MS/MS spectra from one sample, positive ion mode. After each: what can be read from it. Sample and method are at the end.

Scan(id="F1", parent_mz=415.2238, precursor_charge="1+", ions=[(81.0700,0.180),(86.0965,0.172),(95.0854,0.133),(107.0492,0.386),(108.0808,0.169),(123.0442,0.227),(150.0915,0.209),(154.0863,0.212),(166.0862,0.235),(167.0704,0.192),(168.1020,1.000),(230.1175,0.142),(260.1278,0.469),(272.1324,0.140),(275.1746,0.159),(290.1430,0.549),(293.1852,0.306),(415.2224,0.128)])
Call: C23H31N2O5+; most likely C23H30N2O5 as [M+H]+. No structure assigned. Confidence 0.76. It comes off at 3.6 min.

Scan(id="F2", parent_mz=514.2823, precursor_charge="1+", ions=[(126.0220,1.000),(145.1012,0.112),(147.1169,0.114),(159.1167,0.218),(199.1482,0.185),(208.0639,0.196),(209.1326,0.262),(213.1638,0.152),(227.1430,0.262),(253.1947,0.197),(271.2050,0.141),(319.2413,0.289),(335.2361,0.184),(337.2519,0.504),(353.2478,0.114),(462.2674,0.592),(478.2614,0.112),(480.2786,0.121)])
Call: Ion formula probably C26H44NO7S+. Likely class: Steroids and steroid derivatives. Confidence 0.83. It comes off at 3.6 min.

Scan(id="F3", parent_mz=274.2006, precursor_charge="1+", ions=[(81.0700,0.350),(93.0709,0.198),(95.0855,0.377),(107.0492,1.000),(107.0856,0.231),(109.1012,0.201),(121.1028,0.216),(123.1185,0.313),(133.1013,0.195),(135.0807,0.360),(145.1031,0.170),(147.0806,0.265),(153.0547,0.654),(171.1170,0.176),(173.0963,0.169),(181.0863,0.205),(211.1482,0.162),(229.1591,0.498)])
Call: C14H28NO4+; most likely C14H24O4 as [M+NH4]+. No structure assigned. A better scan would help confirm this. Confidence 0.71. It comes off at 3.6 min.

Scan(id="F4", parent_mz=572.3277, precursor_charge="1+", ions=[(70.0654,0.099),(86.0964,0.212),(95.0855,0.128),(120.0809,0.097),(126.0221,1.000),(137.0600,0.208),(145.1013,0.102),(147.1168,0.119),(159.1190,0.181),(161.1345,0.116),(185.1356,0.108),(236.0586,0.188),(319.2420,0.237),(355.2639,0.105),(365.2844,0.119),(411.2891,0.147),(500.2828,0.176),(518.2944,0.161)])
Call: C29H50NO8S+; most likely C29H49NO8S as [M+H]+. No structure assigned. Likely class: Steroids and steroid derivatives. Confidence 0.74. It comes off at 3.6 min.

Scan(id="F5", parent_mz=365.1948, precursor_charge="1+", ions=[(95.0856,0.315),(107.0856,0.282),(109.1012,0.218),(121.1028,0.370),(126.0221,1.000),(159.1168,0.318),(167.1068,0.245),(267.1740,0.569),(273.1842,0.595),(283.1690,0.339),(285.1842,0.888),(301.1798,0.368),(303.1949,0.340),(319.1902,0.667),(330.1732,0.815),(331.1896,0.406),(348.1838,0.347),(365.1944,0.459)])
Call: Ion formula probably C20H29O6+. Confidence 0.58. It comes off at 3.6 min.

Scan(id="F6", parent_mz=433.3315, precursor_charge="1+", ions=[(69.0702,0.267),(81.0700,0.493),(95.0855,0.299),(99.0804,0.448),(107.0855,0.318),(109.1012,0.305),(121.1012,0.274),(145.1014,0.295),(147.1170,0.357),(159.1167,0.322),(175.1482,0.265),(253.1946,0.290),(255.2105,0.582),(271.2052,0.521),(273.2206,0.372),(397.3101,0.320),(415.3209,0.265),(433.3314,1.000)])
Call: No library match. No formula scored well. Losses from the precursor: H2O to 415.3209, 2 H2O to 397.3101. Small ions: 159.1167 C12H15+, 147.1170 C11H15+, 145.1014 C11H13+, 121.1012 C9H13+, 109.1012 C8H13+, 107.0855 C8H11+, 95.0855 C7H11+, 81.0700 C6H9+. It comes off at 3.6 min.

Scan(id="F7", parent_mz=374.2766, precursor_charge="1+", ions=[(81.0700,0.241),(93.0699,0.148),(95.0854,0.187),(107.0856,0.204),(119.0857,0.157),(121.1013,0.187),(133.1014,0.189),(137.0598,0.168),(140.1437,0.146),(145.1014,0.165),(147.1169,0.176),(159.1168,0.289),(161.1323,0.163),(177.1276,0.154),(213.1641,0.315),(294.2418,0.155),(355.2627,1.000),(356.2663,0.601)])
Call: Ion formula C24H37O3+; adduct and structure open. What was isolated is the M+1 isotope of that ion. Confidence 0.93. It comes off at 3.6 min.

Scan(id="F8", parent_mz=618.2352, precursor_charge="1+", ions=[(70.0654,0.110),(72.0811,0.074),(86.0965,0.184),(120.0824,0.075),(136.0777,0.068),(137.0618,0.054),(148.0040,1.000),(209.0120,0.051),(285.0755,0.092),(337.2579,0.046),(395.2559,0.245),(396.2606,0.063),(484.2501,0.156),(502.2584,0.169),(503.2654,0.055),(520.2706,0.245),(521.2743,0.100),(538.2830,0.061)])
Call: Assigned ions: 538.2830 C26H45NNaO7S+, 520.2706 C26H43NNaO6S+, 209.0120 C6H9O6S+, 86.0965 C5H12N+, 72.0811 C4H10N+, 70.0654 C4H8N+. [M+Na]+ of C26H45NO10S2; a weak lead is 3-Sulfocholyltaurine, CC(CCC(=O)NCCS(=O)(=O)O)C1CCC2C3C(O)CC4CC(OS(=O)(=O)O)CCC4(C)C3CC(O)C12C or something close to it. Likely class: Steroids and steroid derivatives. Confidence 0.51. It comes off at 3.6 min.
Possible structures for C26H45NO10S2 [M+Na]+ (probability): 3-Sulfocholyltaurine, CC(CCC(=O)NCCS(=O)(=O)O)C1CCC2C3C(O)CC4CC(OS(=O)(=O)O)CCC4(C)C3CC(O)C12C, p=13% | CC(CCC(=O)NCCS(=O)(=O)O)C1CCC2C3C(OS(=O)(=O)O)CC4CC(O)CCC4(C)C3CC(O)C12C, p=9% | CC(CCC(=O)NCCS(=O)(=O)O)C1CCC2C3C(OS(=O)(=O)O)C(O)C4CC(O)CCC4(C)C3CCC12C, p=7% | other, p=71%

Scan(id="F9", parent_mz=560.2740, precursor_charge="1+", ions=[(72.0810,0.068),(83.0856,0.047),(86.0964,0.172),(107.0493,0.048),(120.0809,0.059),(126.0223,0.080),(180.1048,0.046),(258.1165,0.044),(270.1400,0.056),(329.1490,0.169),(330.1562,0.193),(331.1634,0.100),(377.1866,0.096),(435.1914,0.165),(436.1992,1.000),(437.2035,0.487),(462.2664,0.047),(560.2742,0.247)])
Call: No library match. No formula scored well. Small ions: 120.0809 C8H10N+, 86.0964 C5H12N+, 72.0810 C4H10N+. Commonly read as 86.0964 (leucine or isoleucine immonium), though other structures fit. It comes off at 3.6 min.

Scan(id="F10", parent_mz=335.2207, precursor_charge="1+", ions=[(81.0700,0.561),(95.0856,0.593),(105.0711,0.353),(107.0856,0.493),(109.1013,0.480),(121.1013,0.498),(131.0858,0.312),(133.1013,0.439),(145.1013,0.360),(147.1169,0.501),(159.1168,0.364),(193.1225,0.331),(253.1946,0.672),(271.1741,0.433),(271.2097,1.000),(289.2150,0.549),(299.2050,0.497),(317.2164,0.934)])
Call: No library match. No formula scored well. Losses from the precursor: CH2O2 to 289.2150. Small ions: 159.1168 C12H15+, 147.1169 C11H15+, 133.1013 C10H13+, 121.1013 C9H13+, 109.1013 C8H13+, 107.0856 C8H11+, 95.0856 C7H11+, 81.0700 C6H9+. It comes off at 3.6 min.

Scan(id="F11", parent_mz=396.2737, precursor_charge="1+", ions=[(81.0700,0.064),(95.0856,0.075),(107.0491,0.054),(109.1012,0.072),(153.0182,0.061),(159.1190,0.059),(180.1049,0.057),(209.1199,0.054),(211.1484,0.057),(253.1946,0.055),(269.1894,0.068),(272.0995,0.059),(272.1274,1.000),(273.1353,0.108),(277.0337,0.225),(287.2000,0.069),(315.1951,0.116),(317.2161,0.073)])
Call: Assigned ions: 315.1951 C20H27O3+, 287.2000 C19H27O2+, 269.1894 C19H25O+, 109.1012 C8H13+, 95.0856 C7H11+, 81.0700 C6H9+. Ion formula probably C22H38NO5+. Much of the strong signal is not assigned to this ion. It comes off at 3.6 min.

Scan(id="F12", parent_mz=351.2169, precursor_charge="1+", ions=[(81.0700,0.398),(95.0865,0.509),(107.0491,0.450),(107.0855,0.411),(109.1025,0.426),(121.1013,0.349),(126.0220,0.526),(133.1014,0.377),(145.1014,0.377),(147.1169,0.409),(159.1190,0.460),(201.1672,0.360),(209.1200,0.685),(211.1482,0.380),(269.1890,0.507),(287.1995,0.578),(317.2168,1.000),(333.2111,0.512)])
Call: Ion formula C20H31O5+; adduct and structure open. A better scan would help confirm this. Confidence 0.98. It comes off at 3.7 min.

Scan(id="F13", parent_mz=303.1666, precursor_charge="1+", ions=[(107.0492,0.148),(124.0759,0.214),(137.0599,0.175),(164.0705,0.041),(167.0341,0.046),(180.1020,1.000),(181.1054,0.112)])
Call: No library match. Candidate ion formulas, none certain: C12H23N4O5+ (83% of fragment height). It comes off at 3.7 min.

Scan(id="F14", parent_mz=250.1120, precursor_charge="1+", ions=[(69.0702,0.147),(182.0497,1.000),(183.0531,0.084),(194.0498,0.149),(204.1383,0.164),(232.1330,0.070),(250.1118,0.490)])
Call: Peaks explained: 194.0498 C7H8N5S+, 182.0497 C6H8N5S+, 69.0702 C5H9+. Tentatively N-(3-methylbut-2-enyl)-2-methylsulfanyl-7H-purin-6-amine, CSc1nc(NCC=C(C)C)c2[nH]cnc2n1 (C11H15N5S, [M+H]+). Likely class: Imidazopyrimidines. Confidence 0.69. It comes off at 3.7 min.
Possible structures for C11H15N5S [M+H]+ (probability): N-(3-methylbut-2-enyl)-2-methylsulfanyl-7H-purin-6-amine, CSc1nc(NCC=C(C)C)c2[nH]cnc2n1, p=69% | other, p=31%

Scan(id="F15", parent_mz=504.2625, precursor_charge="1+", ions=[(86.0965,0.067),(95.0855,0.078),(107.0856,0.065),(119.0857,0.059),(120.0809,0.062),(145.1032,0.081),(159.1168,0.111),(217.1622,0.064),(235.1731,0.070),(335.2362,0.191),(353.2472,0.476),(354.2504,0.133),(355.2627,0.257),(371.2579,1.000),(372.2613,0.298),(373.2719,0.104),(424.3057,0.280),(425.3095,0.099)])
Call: Ion formula C24H42NO8S+; adduct and structure open. A better scan would help confirm this. It comes off at 3.7 min.

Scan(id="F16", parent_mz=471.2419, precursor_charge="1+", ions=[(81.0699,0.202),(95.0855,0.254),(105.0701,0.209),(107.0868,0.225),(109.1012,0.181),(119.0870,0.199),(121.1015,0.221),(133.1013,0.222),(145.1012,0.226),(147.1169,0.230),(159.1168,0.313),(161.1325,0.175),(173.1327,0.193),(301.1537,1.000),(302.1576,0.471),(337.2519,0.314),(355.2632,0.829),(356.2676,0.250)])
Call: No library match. No formula scored well. Small ions: 159.1168 C12H15+, 147.1169 C11H15+, 145.1012 C11H13+, 133.1013 C10H13+, 121.1015 C9H13+, 105.0701 C8H9+, 95.0855 C7H11+, 81.0699 C6H9+. It comes off at 3.7 min.

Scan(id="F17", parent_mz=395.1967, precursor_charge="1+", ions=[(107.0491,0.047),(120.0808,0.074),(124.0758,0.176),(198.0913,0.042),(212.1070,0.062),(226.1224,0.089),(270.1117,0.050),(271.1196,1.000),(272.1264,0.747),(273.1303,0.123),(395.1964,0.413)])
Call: Ion formula probably C23H27N2O4+. A better scan would help confirm this. Confidence 0.80. It comes off at 3.7 min.

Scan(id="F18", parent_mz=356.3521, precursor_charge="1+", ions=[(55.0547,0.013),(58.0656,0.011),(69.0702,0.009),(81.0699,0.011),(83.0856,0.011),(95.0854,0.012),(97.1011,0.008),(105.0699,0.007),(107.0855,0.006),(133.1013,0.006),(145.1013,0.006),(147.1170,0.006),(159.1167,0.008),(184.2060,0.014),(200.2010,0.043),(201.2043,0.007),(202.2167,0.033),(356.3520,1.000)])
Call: Peaks explained: 202.2167 C12H28NO+, 200.2010 C12H26NO+. Ion formula probably C22H46NO2+. Confidence 0.71. It comes off at 3.7 min.

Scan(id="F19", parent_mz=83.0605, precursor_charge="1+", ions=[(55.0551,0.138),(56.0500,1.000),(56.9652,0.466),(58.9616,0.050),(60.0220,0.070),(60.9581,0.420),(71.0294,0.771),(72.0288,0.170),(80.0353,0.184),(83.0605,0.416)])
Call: Ion formula C4H7N2+; adduct and structure open. A better scan would help confirm this. Much of the strong signal is not assigned to this ion. It comes off at 3.7 min.

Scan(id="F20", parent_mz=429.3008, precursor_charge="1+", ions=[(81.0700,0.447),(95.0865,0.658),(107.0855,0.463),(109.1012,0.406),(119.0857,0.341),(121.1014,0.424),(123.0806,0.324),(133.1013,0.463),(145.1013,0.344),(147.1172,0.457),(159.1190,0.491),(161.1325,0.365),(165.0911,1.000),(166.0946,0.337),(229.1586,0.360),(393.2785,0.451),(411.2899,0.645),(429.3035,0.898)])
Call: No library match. No formula scored well. Losses from the precursor: H2O to 411.2899, 2 H2O to 393.2785. Small ions: 161.1325 C12H17+, 147.1172 C11H15+, 133.1013 C10H13+, 121.1014 C9H13+, 109.1012 C8H13+, 107.0855 C8H11+, 95.0865 C7H11+, 81.0700 C6H9+. It comes off at 3.7 min.

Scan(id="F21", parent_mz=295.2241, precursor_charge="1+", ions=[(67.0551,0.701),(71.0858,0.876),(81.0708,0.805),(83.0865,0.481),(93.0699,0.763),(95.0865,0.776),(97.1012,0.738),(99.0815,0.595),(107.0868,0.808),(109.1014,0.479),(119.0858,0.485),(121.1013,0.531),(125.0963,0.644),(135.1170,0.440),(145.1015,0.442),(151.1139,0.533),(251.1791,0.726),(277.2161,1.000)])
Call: C18H31O3+; most likely C18H30O3 as [M+H]+. No structure assigned. Likely class: Fatty Acyls. Confidence 0.94. It comes off at 3.7 min.

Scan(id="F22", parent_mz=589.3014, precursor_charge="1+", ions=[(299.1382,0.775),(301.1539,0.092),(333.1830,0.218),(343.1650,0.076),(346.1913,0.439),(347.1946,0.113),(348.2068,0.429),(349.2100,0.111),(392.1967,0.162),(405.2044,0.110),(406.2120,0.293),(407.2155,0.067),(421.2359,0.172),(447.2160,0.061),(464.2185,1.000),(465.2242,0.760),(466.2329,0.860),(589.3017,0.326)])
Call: Peaks explained: 466.2329 C26H32N3O5+, 464.2185 C26H30N3O5+, 406.2120 C24H28N3O3+, 348.2068 C22H26N3O+, 346.1913 C22H24N3O+, 299.1382 C17H19N2O3+. C33H41N4O6+; most likely C33H40N4O6 as [M+H]+. No structure assigned. Likely class: Tetrapyrroles and derivatives. Confidence 0.86. It comes off at 3.8 min.
Possible structures for C33H40N4O6 [M+H]+ (probability): CC=C1C(=CC2=NC(=Cc3[nH]c(CC4NC(=O)C(CC)=C4C)c(C)c3CCC(=O)O)C(CCC(=O)O)=C2C)NC(=O)C1C (in silico), p=13% | other, p=87%

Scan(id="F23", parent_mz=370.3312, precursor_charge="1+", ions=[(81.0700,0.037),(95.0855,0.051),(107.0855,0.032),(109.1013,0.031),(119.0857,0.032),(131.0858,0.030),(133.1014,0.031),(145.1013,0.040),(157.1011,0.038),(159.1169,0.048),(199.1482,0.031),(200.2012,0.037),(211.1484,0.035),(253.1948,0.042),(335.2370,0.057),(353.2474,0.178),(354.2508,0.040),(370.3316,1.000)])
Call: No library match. No formula scored well. Small ions: 159.1169 C12H15+, 157.1011 C12H13+, 145.1013 C11H13+, 133.1014 C10H13+, 119.0857 C9H11+, 107.0855 C8H11+, 95.0855 C7H11+, 81.0700 C6H9+. It comes off at 3.8 min.

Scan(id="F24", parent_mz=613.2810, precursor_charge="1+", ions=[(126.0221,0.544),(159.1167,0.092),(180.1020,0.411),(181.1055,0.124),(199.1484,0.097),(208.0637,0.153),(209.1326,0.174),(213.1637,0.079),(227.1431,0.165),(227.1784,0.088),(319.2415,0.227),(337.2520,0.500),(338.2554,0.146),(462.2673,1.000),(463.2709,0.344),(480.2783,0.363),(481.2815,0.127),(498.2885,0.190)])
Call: [M+NH4]+ of C26H45NO10S2; a weak lead is 3-Sulfocholyltaurine, CC(CCC(=O)NCCS(=O)(=O)O)C1CCC2C3C(O)CC4CC(OS(=O)(=O)O)CCC4(C)C3CC(O)C12C or something close to it. Likely class: Steroids and steroid derivatives. Confidence 0.51. It comes off at 3.8 min.
Possible structures for C26H45NO10S2 [M+NH4]+ (probability): 3-Sulfocholyltaurine, CC(CCC(=O)NCCS(=O)(=O)O)C1CCC2C3C(O)CC4CC(OS(=O)(=O)O)CCC4(C)C3CC(O)C12C, p=13% | CC(CCC(=O)NCCS(=O)(=O)O)C1CCC2C3C(OS(=O)(=O)O)CC4CC(O)CCC4(C)C3CC(O)C12C, p=6% | CC(CCC(=O)NCCS(=O)(=O)O)C1CCC2C3C(OS(=O)(=O)O)C(O)C4CC(O)CCC4(C)C3CCC12C, p=4% | other, p=77%

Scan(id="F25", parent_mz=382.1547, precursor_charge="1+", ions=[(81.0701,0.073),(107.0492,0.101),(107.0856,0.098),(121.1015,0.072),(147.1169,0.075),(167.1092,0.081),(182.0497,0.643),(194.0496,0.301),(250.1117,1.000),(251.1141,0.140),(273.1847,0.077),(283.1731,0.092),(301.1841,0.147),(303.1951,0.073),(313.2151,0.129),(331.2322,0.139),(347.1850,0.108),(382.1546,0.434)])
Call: [M+H]+ of C16H23N5O4S; a weak lead is CSc1nc(NCC=C(C)C)c2ncn(C3OC(CO)C(O)C3O)c2n1 or something close to it. Likely class: Purine nucleosides. Confidence 0.50. It comes off at 3.8 min.
Possible structures for C16H23N5O4S [M+H]+ (probability): CSc1nc(NCC=C(C)C)c2ncn(C3OC(CO)C(O)C3O)c2n1, p=40% | C=C(C)CCNc1nc(SC)nc2c1ncn2C1OC(CO)C(O)C1O, p=8% | CSc1nc2c(NCC=C(C)C)ncnc2n1C1OC(CO)C(O)C1O, p=5% | other, p=47%

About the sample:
Sample origin: Mus musculus
MS platform: Q-Exactive
Preparation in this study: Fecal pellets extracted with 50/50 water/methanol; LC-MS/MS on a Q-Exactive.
This injection: setting: On counter; treatment: room air control; latitude and longitude as deposited: 32.84 N, 117.26 W; material: feces; extract: 50/50 water/methanol; genotype: LDLR knockout; time: collection 4; cage: 3; dose: 8 weeks; medium: high-fat diet
Project: Mouse Fecal Metabolites
